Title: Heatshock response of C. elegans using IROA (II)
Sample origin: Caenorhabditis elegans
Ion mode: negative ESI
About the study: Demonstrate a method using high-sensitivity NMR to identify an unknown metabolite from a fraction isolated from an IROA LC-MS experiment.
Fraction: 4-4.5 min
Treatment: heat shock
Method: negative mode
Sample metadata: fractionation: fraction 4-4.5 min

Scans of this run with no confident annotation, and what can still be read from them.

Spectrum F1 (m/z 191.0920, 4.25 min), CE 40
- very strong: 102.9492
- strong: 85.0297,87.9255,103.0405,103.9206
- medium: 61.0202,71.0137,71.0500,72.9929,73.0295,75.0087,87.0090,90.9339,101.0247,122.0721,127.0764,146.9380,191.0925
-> Main product ions: 103.0405 C4H7O3-, 85.0297 C4H5O2-, 75.0087 C2H3O3-. Ion formula probably C8H15O5-. Some main peaks are unassigned, so the spectrum may be mixed. The spectrum may be mixed.

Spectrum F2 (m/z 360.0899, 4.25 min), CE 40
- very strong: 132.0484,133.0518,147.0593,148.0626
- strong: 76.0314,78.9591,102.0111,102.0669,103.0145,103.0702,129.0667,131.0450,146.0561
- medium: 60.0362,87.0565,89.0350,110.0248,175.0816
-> Formula: undetermined. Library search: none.

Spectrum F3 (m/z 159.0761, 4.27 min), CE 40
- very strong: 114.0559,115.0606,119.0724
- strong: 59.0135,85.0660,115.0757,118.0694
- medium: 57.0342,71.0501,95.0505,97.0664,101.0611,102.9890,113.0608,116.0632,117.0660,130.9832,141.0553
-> Losses from the precursor: CH3NO to 114.0559. Formula: undetermined. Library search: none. The spectrum may be mixed.

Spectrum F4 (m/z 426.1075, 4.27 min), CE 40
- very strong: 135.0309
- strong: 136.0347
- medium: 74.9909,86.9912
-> Formula: undetermined. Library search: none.

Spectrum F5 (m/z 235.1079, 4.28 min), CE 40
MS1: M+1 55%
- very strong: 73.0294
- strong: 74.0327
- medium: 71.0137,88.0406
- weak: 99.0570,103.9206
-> Formula: undetermined. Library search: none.

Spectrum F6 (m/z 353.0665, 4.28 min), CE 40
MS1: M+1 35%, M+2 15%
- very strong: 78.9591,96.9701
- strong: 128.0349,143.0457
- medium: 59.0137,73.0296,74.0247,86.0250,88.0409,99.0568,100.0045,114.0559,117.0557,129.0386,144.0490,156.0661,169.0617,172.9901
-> Formula: undetermined. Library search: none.

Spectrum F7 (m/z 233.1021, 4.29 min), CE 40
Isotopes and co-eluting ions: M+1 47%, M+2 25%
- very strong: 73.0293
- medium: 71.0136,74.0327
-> Formula: undetermined. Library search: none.

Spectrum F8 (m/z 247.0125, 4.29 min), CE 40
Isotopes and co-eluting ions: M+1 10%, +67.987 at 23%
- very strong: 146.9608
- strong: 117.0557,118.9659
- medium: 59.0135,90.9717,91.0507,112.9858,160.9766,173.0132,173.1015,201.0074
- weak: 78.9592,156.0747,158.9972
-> Losses from the precursor: CH2O2 to 201.0074. Formula: undetermined. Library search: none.

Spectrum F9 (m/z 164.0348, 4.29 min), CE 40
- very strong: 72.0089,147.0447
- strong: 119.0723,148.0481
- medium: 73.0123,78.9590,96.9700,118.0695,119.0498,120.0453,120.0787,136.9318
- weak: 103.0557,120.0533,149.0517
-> Fragments: 120.0453 C7H6NO-, 72.0089 C2H2NO2-. Likely formula C8H7NO3 ([M-H]-, ion C8H6NO3-). Some main peaks are unassigned, so the spectrum may be mixed. The spectrum may be mixed.

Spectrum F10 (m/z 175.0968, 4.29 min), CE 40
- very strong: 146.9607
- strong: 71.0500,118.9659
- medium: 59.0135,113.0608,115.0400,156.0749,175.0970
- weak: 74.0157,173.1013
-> Assigned ions: 113.0608 C6H9O2-, 71.0500 C4H7O-. Ion formula probably C8H15O4-. Some main peaks are unassigned, so the spectrum may be mixed. The spectrum may be mixed.

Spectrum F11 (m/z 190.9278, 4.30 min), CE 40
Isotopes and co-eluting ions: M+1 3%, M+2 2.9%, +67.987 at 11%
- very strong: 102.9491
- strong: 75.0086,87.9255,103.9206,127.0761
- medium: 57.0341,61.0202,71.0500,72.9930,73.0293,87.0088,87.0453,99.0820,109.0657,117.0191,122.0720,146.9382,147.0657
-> Reads as inorganic or metal-containing ion. A better scan would help confirm this. (p = 0.78)

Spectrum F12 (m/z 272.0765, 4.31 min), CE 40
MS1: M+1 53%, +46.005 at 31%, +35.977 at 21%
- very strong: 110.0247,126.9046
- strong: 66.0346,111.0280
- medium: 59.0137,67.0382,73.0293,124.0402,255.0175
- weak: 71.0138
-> Losses from the precursor: C6H10O5 to 110.0247. Formula: undetermined. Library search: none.

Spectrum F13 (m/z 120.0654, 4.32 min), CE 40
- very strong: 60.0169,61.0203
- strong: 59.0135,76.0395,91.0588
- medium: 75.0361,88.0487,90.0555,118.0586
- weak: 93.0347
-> Losses from the precursor: CH2O to 90.0555. Formula: undetermined. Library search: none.

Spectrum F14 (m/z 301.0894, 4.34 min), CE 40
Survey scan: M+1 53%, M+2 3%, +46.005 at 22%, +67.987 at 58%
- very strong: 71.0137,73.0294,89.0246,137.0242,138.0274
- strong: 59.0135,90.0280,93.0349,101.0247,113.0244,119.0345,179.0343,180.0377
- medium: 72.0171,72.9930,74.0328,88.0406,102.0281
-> Formula: undetermined. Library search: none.

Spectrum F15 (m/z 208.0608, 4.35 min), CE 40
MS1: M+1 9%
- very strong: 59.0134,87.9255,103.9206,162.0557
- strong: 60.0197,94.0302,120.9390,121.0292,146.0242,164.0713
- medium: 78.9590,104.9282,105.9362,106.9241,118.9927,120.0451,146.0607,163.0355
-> Losses from the precursor: CO2 to 164.0713, CH2O2 to 162.0557. Peaks explained: 164.0713 C9H10NO2-, 162.0557 C9H8NO2-, 59.0134 C2H3O2-. The ion is C10H10NO4-. Some main peaks are unassigned, so the spectrum may be mixed.

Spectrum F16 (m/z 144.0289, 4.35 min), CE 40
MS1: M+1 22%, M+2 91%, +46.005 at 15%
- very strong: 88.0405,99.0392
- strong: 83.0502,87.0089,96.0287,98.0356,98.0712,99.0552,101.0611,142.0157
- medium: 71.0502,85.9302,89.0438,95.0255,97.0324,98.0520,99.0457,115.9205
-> Formula: undetermined. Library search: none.

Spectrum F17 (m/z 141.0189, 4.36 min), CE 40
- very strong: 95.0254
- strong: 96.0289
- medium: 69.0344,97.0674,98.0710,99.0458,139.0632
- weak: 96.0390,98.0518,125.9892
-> Formula: undetermined. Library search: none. The spectrum may be mixed.

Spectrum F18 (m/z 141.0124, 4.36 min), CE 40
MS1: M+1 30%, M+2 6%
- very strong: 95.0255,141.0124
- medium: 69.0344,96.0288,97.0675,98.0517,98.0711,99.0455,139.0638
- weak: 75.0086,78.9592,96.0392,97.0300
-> Formula: undetermined. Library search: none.

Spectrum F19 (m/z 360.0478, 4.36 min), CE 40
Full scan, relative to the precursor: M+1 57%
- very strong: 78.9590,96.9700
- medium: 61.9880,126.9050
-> Formula: undetermined. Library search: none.

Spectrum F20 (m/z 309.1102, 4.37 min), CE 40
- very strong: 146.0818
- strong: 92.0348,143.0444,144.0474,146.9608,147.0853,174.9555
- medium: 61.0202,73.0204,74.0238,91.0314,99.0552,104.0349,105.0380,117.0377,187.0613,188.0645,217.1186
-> Formula: undetermined. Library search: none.

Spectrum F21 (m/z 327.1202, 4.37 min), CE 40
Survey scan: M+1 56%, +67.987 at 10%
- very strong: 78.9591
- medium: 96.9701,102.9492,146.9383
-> Formula: undetermined. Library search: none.

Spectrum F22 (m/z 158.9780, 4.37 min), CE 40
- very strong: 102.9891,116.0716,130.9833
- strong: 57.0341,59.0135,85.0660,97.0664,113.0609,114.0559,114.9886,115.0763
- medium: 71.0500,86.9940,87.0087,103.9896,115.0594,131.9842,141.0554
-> Losses from the precursor: CO to 130.9833. Formula: undetermined. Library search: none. The spectrum may be mixed.

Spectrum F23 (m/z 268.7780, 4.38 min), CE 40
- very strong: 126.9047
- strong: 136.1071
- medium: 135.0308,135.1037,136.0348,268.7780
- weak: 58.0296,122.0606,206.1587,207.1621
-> Reads as inorganic or metal-containing ion. A better scan would help confirm this. (p = 0.78)

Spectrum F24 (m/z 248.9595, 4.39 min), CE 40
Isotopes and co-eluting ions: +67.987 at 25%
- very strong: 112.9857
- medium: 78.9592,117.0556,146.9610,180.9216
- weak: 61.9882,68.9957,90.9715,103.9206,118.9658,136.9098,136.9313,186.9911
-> Reads as inorganic or metal-containing ion. (p = 0.65)

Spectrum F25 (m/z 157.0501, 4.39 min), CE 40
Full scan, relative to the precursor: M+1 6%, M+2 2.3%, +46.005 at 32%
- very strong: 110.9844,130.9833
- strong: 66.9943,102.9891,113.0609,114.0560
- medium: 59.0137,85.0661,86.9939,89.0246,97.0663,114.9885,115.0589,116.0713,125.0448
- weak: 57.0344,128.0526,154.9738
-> Losses from the precursor: CO2 to 113.0609. Fragment formulas: 113.0609 C6H9O2-, 89.0246 C3H5O3-, 85.0661 C5H9O-, 59.0137 C2H3O2-, 57.0344 C3H5O-. Ion formula probably C7H9O4-. Some main peaks are unassigned, so the spectrum may be mixed.
